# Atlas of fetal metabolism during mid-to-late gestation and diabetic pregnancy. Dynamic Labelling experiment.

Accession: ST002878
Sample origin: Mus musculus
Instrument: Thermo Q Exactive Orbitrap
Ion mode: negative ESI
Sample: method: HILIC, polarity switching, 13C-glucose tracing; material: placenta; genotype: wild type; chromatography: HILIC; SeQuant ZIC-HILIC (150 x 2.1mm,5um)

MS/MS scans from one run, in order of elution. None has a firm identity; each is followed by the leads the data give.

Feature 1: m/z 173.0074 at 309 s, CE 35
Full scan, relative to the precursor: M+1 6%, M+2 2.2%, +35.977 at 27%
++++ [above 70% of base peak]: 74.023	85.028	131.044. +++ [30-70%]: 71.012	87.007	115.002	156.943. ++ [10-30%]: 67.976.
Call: Composition C6H5O6-; not identified further. This scan alone may not settle the call. Some main peaks are unassigned, so the spectrum may be mixed.

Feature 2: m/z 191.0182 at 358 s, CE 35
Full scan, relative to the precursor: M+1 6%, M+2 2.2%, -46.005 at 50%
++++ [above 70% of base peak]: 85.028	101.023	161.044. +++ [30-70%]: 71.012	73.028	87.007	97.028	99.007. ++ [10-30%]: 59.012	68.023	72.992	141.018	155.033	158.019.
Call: Composition C6H7O7-; not identified further. This scan alone may not settle the call. Some main peaks are unassigned, so the spectrum may be mixed.

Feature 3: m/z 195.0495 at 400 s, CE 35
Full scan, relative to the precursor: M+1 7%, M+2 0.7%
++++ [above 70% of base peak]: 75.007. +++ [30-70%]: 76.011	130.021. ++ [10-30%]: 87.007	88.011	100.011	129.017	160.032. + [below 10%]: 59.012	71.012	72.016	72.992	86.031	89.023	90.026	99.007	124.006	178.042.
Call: Composition C6H11O7-; not identified further. Some main peaks are unassigned, so the spectrum may be mixed.

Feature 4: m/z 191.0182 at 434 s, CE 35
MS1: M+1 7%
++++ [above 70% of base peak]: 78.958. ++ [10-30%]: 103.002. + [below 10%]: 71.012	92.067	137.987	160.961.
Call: Composition C6H7O7-; not identified further. This scan alone may not settle the call. Some main peaks are unassigned, so the spectrum may be mixed.

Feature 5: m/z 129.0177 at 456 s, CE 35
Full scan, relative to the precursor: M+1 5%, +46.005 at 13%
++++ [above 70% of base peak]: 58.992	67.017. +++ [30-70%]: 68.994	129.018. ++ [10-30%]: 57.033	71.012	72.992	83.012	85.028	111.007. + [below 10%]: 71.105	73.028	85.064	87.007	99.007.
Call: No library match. No confident formula. Mass differences fit H2O to 111.007, CO2 to 85.028, CH2O2 to 83.012.

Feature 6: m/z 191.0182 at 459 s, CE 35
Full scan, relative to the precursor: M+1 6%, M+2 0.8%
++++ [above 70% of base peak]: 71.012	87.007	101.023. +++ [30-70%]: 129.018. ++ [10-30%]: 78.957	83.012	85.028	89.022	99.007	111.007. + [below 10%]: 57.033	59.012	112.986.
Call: C6H7O7-; most likely C6H8O7 as [M-H]-. No structure assigned. Some main peaks are unassigned, so the spectrum may be mixed.

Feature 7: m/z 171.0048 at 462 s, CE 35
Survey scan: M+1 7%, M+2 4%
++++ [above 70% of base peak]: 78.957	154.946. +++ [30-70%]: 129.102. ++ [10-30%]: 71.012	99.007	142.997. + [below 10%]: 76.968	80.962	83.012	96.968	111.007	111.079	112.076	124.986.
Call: Composition C3H8O6P-; not identified further. This scan alone may not settle the call. Some main peaks are unassigned, so the spectrum may be mixed.

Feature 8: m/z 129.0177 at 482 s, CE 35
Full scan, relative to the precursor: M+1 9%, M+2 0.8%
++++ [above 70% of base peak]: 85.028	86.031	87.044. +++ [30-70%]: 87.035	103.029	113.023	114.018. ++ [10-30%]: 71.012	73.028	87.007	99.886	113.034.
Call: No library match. No confident formula. Mass differences fit C2H2O to 87.007, CO2 to 85.028.

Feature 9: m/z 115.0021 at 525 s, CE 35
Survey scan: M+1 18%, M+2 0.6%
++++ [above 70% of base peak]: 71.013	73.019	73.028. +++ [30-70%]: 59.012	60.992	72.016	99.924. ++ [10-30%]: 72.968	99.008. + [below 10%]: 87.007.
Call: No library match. No confident formula. Mass differences fit CO2 to 71.013. Small ions: 99.008 C4H3O3-.
